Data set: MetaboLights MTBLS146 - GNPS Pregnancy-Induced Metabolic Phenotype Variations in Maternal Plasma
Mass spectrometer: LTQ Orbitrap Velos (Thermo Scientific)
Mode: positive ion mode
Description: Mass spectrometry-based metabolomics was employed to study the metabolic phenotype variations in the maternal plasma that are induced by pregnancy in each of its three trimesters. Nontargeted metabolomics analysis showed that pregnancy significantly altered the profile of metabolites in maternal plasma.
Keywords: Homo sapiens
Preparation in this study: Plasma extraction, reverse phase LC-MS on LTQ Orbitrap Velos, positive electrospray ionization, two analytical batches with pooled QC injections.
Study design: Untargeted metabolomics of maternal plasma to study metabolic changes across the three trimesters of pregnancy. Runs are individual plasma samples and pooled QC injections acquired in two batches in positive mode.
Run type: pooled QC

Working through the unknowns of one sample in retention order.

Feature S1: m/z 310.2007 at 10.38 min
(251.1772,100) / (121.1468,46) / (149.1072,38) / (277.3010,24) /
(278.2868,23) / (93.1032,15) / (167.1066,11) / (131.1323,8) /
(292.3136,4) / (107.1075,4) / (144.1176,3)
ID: Tentative composition C15H29NNaO4+. Another ion of the same compound would help confirm this. Some main peaks are unassigned, so the spectrum may be mixed.

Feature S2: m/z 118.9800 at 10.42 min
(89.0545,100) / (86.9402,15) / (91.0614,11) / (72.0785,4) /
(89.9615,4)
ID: Likely inorganic or metal-containing ion. A better scan would help confirm this. Estimated probability 0.78.

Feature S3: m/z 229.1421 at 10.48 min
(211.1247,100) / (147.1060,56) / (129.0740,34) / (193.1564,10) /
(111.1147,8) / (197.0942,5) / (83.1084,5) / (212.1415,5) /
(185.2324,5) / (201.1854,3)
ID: Tentative composition C12H21O4+. A better scan would help confirm this. Some main peaks are unassigned, so the spectrum may be mixed.

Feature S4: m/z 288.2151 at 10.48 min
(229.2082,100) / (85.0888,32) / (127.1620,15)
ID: Tentative composition C15H30NO4+. A better scan would help confirm this. Some main peaks are unassigned, so the spectrum may be mixed.

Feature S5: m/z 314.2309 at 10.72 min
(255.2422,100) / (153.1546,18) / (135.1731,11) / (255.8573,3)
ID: Tentative composition C17H32NO4+. A better scan would help confirm this. Some main peaks are unassigned, so the spectrum may be mixed.

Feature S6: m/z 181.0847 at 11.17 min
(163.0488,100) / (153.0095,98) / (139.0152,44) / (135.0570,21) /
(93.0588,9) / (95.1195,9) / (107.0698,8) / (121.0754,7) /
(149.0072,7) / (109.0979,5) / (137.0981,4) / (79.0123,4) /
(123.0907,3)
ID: Tentative composition C10H13O3+. A better scan would help confirm this. Some main peaks are unassigned, so the spectrum may be mixed.

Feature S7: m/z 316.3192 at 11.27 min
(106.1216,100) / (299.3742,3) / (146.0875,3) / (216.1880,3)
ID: Tentative composition C19H42NO2+. A better scan would help confirm this. Some main peaks are unassigned, so the spectrum may be mixed.

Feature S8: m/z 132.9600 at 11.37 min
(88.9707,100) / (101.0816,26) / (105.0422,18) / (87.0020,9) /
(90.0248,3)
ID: Likely inorganic or metal-containing ion. A better scan would help confirm this. Estimated probability 0.78.
